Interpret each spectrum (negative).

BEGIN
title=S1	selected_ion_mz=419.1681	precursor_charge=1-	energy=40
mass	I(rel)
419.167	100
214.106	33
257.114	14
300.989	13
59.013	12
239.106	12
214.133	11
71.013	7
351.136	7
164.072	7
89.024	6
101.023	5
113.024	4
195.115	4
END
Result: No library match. Formula: undetermined. Mass differences fit C6H10O5 to 257.114. RT = 5.0 min

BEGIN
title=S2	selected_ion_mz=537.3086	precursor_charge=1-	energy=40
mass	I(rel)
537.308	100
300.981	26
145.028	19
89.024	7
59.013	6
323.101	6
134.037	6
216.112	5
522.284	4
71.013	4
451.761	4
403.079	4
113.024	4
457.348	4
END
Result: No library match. Formula: undetermined. Mass differences fit SO3 to 457.348. RT = 5.1 min

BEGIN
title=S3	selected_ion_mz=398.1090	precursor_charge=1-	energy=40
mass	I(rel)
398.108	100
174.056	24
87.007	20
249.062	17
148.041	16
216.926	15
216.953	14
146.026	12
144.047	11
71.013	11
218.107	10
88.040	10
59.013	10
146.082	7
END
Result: The ion is C17H20NO10-. RT = 5.1 min

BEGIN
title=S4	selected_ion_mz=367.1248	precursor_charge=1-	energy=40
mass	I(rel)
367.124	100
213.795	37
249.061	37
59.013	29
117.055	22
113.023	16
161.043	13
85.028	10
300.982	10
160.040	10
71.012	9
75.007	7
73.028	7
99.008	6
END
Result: Best ion formula, uncertain: C14H23O11-. A better scan would help confirm this. RT = 5.0 min.
Peaks:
59.013 C2H3O2-
71.012 C3H3O2-
73.028 C3H5O2-
75.007 C2H3O3-
85.028 C4H5O2-
99.008 C4H3O3-
113.023 C5H5O3-
117.055 C5H9O3-
367.124 C14H23O11- (precursor)

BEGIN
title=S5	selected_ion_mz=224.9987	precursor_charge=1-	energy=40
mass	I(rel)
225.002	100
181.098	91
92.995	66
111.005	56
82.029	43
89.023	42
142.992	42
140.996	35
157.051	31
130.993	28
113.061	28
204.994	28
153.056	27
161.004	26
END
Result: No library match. Formula: undetermined. The spectrum may be mixed. RT = 5.0 min

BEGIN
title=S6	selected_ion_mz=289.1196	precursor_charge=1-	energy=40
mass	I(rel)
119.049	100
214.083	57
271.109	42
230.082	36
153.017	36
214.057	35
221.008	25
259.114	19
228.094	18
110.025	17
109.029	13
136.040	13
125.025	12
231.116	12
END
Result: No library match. Formula: undetermined. The spectrum may be mixed. RT = 5.1 min

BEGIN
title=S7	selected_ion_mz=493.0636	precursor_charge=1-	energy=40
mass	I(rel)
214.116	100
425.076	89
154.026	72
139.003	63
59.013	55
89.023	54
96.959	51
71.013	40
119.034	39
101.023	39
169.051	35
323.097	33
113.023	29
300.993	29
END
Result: Best ion formula, uncertain: C16H22NaO14S-. Another ion of the same compound would help confirm this. The spectrum may be mixed. RT = 5.0 min.
Peaks:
59.013 C2H3O2-
71.013 C3H3O2-
89.023 C3H5O3-
96.959 HO4S-
101.023 C4H5O3-
113.023 C5H5O3-
119.034 C4H7O4-
154.026 C7H6O4-•

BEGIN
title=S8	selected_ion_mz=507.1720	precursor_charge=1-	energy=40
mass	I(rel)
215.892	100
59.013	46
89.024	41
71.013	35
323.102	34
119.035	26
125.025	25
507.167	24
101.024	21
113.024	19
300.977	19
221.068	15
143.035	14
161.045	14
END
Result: Best ion formula, uncertain: C21H31O14-. A better scan would help confirm this. RT = 5.1 min

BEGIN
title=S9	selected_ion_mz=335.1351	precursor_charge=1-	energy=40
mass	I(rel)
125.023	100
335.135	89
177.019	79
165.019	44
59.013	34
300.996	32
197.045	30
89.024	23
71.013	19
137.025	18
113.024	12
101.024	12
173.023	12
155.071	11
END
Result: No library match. Formula: undetermined. The spectrum may be mixed. RT = 5.0 min

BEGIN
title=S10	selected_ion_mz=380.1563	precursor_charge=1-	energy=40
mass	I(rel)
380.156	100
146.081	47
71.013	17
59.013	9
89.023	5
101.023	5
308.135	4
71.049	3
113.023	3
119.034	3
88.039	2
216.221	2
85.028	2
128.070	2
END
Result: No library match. Formula: undetermined. RT = 5.1 min

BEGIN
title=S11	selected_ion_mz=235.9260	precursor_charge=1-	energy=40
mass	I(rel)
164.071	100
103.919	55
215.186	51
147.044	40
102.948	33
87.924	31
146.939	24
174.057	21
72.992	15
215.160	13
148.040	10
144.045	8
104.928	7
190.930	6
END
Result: Reads as inorganic or metal-containing ion. A better scan would help confirm this. RT = 5.0 min

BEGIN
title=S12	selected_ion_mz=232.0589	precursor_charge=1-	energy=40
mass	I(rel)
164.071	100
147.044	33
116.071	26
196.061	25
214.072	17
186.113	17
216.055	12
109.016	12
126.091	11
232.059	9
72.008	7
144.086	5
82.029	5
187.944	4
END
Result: Best ion formula, uncertain: C12H10NO4-. The spectrum may be mixed. RT = 5.1 min.
Peaks:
72.008 C2H2NO2-
82.029 C4H4NO-
109.016 C5H3NO2-•
147.044 C9H7O2-
232.059 C12H10NO4- (precursor)

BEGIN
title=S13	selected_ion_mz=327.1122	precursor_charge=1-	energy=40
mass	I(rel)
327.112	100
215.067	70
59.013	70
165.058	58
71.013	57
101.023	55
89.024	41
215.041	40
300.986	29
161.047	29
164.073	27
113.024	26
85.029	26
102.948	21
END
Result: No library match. Formula: undetermined. Mass differences fit C6H10O5 to 165.058. RT = 5.0 min

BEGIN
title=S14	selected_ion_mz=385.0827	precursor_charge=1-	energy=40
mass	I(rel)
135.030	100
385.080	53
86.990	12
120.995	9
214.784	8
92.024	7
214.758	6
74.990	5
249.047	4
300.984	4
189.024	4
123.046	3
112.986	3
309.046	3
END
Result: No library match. Candidate ion formulas, none certain: C14H17N4O7S- (50% of fragment height). RT = 5.0 min

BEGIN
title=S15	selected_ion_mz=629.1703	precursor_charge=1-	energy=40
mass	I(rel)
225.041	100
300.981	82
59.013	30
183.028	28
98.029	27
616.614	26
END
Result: Best ion formula, uncertain: C25H34NaO17-. Another ion of the same compound would help confirm this. RT = 5.0 min

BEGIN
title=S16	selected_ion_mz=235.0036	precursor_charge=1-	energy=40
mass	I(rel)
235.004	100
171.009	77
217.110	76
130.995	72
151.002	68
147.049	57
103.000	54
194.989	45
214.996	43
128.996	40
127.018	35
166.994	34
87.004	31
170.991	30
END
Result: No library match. Formula: undetermined. Mass differences fit HF to 214.996. The spectrum may be mixed. RT = 5.0 min

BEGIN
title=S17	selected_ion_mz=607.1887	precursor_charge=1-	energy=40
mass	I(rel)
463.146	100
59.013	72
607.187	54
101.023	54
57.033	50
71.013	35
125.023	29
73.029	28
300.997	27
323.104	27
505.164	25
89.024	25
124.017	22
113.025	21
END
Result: Ion C25H35O17-, likely [M-H]- of C25H36O17; structure open. RT = 5.1 min.
Peaks:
57.033 C3H5O-
59.013 C2H3O2-
71.013 C3H3O2-
73.029 C3H5O2-
89.024 C3H5O3-
101.023 C4H5O3-
125.023 C6H5O3-
607.187 C25H35O17- (precursor)

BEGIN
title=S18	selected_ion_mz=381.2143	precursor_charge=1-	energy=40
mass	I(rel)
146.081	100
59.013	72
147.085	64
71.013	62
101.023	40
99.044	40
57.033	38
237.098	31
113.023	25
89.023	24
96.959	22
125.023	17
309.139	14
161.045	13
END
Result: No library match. Formula: undetermined. The spectrum may be mixed. RT = 5.1 min

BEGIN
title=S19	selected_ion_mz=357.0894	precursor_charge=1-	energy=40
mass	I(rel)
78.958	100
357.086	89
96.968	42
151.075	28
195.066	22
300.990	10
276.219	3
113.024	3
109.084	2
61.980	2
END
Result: Best ion formula, uncertain: C11H22N2O7PS-. RT = 5.0 min.
Peaks:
78.958 O3P-
96.968 H2O4P-
151.075 C9H11O2-
357.086 C11H22N2O7PS- (precursor)

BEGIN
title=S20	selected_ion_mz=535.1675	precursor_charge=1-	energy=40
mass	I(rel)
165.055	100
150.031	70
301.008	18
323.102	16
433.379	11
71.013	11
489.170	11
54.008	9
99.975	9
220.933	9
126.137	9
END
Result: Best ion formula, uncertain: C22H31O15-. A better scan would help confirm this. RT = 5.1 min.
Peaks:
71.013 C3H3O2-
150.031 C8H6O3-•
165.055 C9H9O3-

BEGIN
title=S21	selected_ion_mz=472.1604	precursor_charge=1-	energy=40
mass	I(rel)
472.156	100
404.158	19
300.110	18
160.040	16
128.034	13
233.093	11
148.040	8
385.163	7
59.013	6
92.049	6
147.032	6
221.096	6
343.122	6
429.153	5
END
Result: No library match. Formula: undetermined. RT = 5.1 min

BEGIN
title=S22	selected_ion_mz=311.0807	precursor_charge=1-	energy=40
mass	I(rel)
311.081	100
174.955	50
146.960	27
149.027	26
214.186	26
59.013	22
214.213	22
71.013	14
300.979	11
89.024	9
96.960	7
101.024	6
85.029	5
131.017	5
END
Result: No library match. Formula: undetermined. Mass differences fit C6H10O5 to 149.027. The spectrum may be mixed. RT = 5.1 min

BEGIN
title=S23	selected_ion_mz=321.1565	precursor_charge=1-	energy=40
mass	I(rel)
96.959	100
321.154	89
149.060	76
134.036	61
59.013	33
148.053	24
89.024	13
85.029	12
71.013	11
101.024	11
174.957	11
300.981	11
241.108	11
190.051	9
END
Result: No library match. Formula: undetermined. The spectrum may be mixed. RT = 5.0 min

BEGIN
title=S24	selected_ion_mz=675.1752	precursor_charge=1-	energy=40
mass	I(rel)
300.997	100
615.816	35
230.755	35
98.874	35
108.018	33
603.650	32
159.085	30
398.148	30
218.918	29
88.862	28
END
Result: Best ion formula, uncertain: C26H36NaO19-. Another ion of the same compound would help confirm this. Some main peaks are unassigned, so the spectrum may be mixed. RT = 5.0 min

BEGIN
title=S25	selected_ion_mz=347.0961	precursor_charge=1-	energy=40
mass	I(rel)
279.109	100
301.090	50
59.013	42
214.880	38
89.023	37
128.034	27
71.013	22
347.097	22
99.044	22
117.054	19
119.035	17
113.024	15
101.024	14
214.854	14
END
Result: The ion is C12H20NaO10-. Another ion of the same compound would help confirm this. RT = 5.1 min

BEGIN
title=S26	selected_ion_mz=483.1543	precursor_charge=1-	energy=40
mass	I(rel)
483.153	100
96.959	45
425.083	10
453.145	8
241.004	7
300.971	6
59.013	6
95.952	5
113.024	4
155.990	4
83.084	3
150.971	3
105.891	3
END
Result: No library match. Formula: undetermined. RT = 5.1 min

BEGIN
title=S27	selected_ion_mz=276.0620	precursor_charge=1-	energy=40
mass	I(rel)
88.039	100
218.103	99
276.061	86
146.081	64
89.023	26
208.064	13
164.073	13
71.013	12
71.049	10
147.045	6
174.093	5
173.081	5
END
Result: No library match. Formula: undetermined. RT = 5.0 min

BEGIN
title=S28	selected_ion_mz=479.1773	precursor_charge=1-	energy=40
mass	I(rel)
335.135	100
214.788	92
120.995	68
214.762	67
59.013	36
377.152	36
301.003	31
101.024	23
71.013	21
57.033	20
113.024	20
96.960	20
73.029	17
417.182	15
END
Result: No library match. Formula: undetermined. RT = 5.0 min

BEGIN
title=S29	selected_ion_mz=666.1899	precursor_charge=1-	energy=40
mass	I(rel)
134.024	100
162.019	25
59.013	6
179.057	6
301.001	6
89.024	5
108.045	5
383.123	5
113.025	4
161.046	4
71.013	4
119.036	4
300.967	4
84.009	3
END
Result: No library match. Formula: undetermined. RT = 5.1 min

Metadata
Sample origin: Triticum aestivum
MS platform: Thermo Q Exactive HF-X Orbitrap
Study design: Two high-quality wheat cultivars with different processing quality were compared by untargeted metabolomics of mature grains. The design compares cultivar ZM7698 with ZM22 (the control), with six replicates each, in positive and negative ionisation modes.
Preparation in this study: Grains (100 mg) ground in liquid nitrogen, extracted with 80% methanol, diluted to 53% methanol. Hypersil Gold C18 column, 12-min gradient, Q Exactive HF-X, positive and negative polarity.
Material: grain
Method: negative polarity, C18
Extract: 80% methanol
Strain: Zhoumai 22
Study: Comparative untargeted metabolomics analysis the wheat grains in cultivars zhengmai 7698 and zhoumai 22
